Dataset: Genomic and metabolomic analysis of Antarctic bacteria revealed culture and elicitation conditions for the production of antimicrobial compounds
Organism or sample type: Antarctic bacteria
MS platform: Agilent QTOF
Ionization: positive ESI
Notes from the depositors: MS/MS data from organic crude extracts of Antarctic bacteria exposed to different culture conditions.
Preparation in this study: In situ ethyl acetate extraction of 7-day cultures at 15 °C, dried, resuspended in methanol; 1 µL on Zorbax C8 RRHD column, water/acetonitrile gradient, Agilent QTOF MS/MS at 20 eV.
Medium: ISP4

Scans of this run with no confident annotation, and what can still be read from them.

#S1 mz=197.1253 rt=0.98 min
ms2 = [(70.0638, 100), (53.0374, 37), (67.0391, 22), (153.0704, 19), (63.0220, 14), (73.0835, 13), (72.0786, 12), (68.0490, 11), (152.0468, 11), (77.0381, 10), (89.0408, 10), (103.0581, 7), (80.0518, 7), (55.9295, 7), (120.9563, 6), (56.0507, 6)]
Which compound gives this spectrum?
By mass alone: 70.0638 C4H8N+, 56.0507 C3H6N+. Commonly read as 70.0638 (proline immonium), though other structures fit.

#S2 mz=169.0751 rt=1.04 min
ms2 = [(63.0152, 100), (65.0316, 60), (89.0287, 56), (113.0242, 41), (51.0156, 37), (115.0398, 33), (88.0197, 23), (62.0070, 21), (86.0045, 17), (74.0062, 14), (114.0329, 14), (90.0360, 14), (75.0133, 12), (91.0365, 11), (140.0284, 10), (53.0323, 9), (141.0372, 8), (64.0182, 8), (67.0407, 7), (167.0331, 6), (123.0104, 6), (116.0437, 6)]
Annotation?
Composition C11H9N2+; not identified further. This scan alone may not settle the call. Some main peaks are unassigned, so the spectrum may be mixed.

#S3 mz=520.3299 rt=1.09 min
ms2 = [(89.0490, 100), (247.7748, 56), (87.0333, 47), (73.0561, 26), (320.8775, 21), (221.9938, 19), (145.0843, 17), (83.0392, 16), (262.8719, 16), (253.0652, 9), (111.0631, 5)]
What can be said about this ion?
Best ion formula, uncertain: C22H50NO12+. This scan alone may not settle the call. Some main peaks are unassigned, so the spectrum may be mixed.

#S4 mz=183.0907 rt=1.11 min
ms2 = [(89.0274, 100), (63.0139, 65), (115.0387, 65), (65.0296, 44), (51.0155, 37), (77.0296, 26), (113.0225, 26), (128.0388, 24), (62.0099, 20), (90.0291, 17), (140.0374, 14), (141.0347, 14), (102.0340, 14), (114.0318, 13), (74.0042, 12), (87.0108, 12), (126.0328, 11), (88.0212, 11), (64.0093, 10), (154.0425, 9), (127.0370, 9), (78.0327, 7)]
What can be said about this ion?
Composition C12H11N2+; not identified further. This scan alone may not settle the call. Some main peaks are unassigned, so the spectrum may be mixed.

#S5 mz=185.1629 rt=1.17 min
ms2 = [(55.0528, 100, "C4H7+"), (77.0349, 83), (51.0229, 32, "C4H3+"), (91.0533, 28, "C7H7+ (loss of C3H14N2O)"), (52.0269, 20), (79.0443, 18), (119.0738, 14), (89.0349, 11), (78.0396, 9), (72.9353, 6)]
Identity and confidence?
Best ion formula, uncertain: C10H21N2O+. This scan alone may not settle the call. Estimated probability 0.72.

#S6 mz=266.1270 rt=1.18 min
ms2 = [(77.0377, 100, "C6H5+"), (65.0382, 94, "C5H5+"), (92.0486, 56, "C6H6N+"), (51.0232, 54, "C4H3+"), (167.0701, 12), (78.0403, 11), (127.0519, 9), (93.0551, 8), (153.0623, 8), (166.0623, 7), (131.0705, 7), (101.0322, 6), (128.0600, 6), (57.0546, 5), (55.0561, 5), (103.0574, 5), (152.0621, 5), (206.0739, 4), (64.0298, 4), (62.0135, 4), (91.0492, 4), (117.0452, 4, "C7H5N2+")]
Which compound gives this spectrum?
Ion C16H16N3O+, likely [M+H]+ of C16H15N3O; structure open. Estimated probability 0.72.

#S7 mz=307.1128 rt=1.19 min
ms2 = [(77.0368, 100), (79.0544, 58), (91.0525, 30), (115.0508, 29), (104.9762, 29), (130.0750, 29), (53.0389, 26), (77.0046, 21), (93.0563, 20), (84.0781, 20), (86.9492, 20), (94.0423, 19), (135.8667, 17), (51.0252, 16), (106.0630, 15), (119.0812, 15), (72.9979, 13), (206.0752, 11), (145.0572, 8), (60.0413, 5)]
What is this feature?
By mass alone: 79.0544 C6H7+, 53.0389 C4H5+.

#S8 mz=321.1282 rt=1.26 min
ms2 = [(132.0862, 100), (58.0664, 61, "C3H8N+"), (93.0468, 50), (81.0816, 32), (94.0427, 31), (105.0437, 8, "C6H5N2+"), (107.0806, 5)]
Which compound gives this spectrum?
Best ion formula, uncertain: C12H14N10Na+. Another ion of the same compound would help confirm this. Estimated probability 0.54.
